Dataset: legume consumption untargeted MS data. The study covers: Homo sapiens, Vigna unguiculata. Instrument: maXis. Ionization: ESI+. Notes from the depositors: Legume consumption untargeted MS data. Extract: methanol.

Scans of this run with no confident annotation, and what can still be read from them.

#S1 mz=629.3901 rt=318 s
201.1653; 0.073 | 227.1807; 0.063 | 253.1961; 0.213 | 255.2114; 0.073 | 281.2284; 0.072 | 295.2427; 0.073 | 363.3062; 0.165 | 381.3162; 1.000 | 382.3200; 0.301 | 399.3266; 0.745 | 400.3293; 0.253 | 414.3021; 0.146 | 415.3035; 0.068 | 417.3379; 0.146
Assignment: Ion C33H57O11+, likely [M+H]+ of C33H56O11; structure open.

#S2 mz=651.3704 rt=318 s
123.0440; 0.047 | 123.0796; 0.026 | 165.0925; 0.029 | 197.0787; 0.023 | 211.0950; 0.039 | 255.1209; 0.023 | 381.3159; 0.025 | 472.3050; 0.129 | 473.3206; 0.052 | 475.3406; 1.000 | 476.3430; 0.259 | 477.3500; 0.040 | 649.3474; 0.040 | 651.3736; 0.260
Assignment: Ion C33H56NaO11+, likely [M+Na]+ of C33H56O11; structure open. Likely class: Steroids and steroid derivatives. (p = 0.90).
Fragment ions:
m/z 123.0440 C7H7O2+
m/z 475.3406 C27H48NaO5+
m/z 651.3736 C33H56NaO11+ (precursor)
Candidates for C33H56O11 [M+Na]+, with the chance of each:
CC(CC(CC(C)(C)O)OC1OC(C(=O)O)C(O)C(O)C1O)C1CCC2C3C(O)CC4CC(O)CCC4(C)C3CC(O)C12C 10%
not listed 90%

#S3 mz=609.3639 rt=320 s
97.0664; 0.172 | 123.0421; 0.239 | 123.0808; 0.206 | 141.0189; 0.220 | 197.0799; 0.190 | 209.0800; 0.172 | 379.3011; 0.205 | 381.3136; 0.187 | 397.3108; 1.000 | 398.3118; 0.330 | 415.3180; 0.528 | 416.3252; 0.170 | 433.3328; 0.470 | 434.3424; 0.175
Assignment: Mass differences fit C6H8O6 to 433.3328.

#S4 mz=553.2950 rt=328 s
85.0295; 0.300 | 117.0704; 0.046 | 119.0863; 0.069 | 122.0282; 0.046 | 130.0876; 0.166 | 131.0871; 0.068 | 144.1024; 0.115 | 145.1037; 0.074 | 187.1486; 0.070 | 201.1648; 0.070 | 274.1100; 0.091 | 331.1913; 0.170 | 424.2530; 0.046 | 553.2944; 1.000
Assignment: Mass differences fit C5H7NO3 to 424.2530. Low-mass fragments fit 130.0876 C6H12NO2+, 119.0863 C9H11+, 117.0704 C9H9+, 85.0295 C4H5O2+.

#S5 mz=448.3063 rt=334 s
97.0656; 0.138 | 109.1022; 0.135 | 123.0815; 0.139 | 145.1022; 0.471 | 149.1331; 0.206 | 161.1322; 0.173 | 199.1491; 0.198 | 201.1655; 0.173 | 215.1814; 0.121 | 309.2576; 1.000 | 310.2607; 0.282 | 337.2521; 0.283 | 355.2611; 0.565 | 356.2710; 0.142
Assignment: Tentative composition C26H42NO5+. The call may need more than this one scan.

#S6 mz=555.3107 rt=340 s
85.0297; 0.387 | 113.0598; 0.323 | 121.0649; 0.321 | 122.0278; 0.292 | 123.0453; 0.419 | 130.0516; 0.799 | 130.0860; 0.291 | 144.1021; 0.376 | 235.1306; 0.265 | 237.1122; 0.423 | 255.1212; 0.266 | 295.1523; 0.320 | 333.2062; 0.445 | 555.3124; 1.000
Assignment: Low-mass fragments fit 123.0453 C7H7O2+.

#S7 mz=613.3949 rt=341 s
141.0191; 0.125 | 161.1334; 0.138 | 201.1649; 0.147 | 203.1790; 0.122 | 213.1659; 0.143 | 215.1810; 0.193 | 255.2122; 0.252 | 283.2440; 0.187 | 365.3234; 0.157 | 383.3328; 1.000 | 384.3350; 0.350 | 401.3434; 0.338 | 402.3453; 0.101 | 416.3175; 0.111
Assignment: Ion C33H57O10+, likely [M+H]+ of C33H56O10; structure open. Likely class: Steroids and steroid derivatives. (p = 0.87).
Fragment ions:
m/z 141.0191 C6H5O4+
m/z 161.1334 C12H17+
m/z 201.1649 C15H21+
m/z 213.1659 C16H21+
m/z 215.1810 C16H23+
m/z 255.2122 C19H27+
m/z 283.2440 C21H31+
m/z 383.3328 C27H43O+
m/z 401.3434 C27H45O2+

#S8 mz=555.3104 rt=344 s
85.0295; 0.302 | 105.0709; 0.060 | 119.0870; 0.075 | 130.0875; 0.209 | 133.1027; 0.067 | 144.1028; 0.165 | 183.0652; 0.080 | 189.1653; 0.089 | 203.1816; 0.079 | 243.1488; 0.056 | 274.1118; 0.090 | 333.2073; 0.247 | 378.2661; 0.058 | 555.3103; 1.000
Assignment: Low-mass fragments fit 144.1028 C7H14NO2+, 133.1027 C10H13+, 130.0875 C6H12NO2+, 119.0870 C9H11+, 105.0709 C8H9+, 85.0295 C4H5O2+.
